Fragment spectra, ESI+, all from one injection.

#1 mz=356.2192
86.0974 100 C5H12N+
197.1295 68 C10H17N2O2+
132.1017 39 C6H14NO2+
84.0451 26 C4H6NO+
202.1087 25 C9H16NO4+
216.1233 25 C10H18NO4+
159.0654 18 C7H11O4+
99.0443 17 C5H7O2+
143.0940 13
198.1320 12
120.0815 9 C8H10N+
123.1166 9 C9H15+
141.0673 7 C6H9N2O2+
87.1014 6
113.0737 6
217.1363 6
324.2221 5
102.0925 5 C5H12NO+
145.0488 5
166.0652 5 C12H8N+
228.1230 5 C11H18NO4+
242.1402 5 C12H20NO4+
215.0524 5
245.1814 4
173.0119 4
220.9167 4
ID: Best ion formula, uncertain: C17H30N3O5+. Estimated probability 0.63. Elutes at 4.2 min.

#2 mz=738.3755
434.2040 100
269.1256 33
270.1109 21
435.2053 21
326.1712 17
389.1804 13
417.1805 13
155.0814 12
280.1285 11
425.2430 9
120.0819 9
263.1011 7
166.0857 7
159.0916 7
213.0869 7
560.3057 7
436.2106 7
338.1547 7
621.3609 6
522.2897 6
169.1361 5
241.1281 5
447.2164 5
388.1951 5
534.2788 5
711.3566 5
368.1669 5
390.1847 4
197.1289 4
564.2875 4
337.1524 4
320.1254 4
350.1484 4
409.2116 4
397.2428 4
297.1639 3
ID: Low-mass fragments fit 159.0916 C10H11N2+, 120.0819 C8H10N+. Elutes at 4.3 min.

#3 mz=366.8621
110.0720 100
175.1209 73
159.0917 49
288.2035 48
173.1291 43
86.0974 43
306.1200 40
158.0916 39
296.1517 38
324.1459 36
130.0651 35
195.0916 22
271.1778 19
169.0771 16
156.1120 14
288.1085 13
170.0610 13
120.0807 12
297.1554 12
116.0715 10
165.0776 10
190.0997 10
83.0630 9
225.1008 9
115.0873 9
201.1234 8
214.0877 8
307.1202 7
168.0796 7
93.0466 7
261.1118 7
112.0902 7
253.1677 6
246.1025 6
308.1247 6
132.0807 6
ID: Low-mass fragments fit 159.0917 C10H11N2+, 132.0807 C9H10N+, 130.0651 C9H8N+, 120.0807 C8H10N+, 116.0715 C5H10NO2+, 115.0873 C5H11N2O+, 86.0974 C5H12N+. Often a marker: 159.0917 (tryptophan immonium), 130.0651 (indole methylene), 86.0974 (leucine or isoleucine immonium); isomers are possible. Elutes at 3.8 min.

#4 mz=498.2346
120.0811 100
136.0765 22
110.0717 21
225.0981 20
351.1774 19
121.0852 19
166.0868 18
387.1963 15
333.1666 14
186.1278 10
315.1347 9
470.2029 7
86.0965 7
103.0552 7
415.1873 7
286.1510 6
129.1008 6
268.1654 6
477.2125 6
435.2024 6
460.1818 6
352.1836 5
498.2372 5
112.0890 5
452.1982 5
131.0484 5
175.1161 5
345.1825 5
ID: Low-mass fragments fit 136.0765 C8H10NO+, 120.0811 C8H10N+, 103.0552 C8H7+, 86.0965 C5H12N+. Often a marker: 136.0765 (tyrosine immonium), 120.0811 (phenylalanine immonium); isomers are possible. Elutes at 3.8 min.

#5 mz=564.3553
528.3311 100
546.3428 83 C29H49NNaO7+ (H2O lost)
224.0924 58 C11H14NO4+
518.3478 40 C28H49NNaO6+ (CH2O2 lost)
178.0867 35 C10H12NO2+
180.1027 35 C10H14NO2+
547.3475 33
500.3346 32 C28H47NNaO5+ (CH2O2 + H2O lost)
242.1040 32 C11H16NO5+
529.3369 29
226.1081 26 C11H16NO4+
530.3456 24
196.0968 23 C10H14NO3+
128.0712 22 C6H10NO2+
548.3579 20
502.3541 19 C28H49NNaO5+ (CH2O3 lost)
244.1188 19 C11H18NO5+
198.1137 12 C10H16NO3+
116.0692 12
121.1020 12 C9H13+
262.1280 11
482.3246 11
519.3517 10
319.2272 10
484.3472 10
125.0462 9
208.1010 9
260.1123 9
501.3491 9
335.1912 9
114.0562 8 C5H8NO2+
483.3289 8 C25H48NaO7+ (C4H3NO lost)
562.3469 7
267.1171 7 C21H15+
269.2109 7
111.0449 6 C6H7O2+
ID: Best ion formula, uncertain: C29H51NNaO8+. Another ion of the same compound would help confirm this. Estimated probability 0.55. Elutes at 7.1 min.

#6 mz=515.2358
380.2014 100
338.1561 79
406.1801 77
320.1431 28
381.2045 24
407.1882 19
339.1572 17
180.1008 14
306.1288 14
238.1024 13 C16H13FN+
478.3191 12
198.0750 11
515.2386 10 C31H32FN2O4+ (precursor)
216.0845 9
321.1485 9
180.0670 8
346.1289 7
480.3293 7
239.1049 6 C11H15N2O4+
125.0450 6
453.3462 6
382.2049 6
216.1242 6 C10H18NO4+
277.1278 6
295.0568 5
136.0378 5
307.1381 5
ID: Ion C31H32FN2O4+, likely [M+H]+ of C31H31FN2O4; structure open. Estimated probability 0.82. Elutes at 7.0 min.
Candidates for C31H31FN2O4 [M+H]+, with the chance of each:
0.16 CC(C)c1c(C(=O)Nc2ccc(O)cc2)c(-c2ccccc2)c(-c2ccc(F)cc2)n1CCCCC(=O)O (in silico)
0.84 none of these

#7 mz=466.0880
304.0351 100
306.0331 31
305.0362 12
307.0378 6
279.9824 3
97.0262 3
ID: Mass differences fit C6H10O5 to 304.0351. Tentative formulas, best first: C18H22NNaO10P+, score 0.08. Elutes at 5.6 min.

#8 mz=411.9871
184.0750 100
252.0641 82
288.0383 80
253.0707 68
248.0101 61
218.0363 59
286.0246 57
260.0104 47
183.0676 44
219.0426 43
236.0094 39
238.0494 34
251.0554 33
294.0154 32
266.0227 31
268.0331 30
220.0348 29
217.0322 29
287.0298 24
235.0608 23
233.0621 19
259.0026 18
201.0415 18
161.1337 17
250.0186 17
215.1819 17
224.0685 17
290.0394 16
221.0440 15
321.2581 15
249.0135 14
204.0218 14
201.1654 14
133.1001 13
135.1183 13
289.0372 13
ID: Low-mass fragments fit 161.1337 C12H17+. Elutes at 5.9 min.

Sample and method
Sample origin: Homo sapiens
Acquired on: maXis
Mdd onset: Before HIV
Clinical group: HIV+, Lifetime MDD
Material: blood plasma
Title: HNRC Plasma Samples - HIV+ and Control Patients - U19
Tags: U19, HIV, Depression, Human, Plasma, HNRC
MassIVE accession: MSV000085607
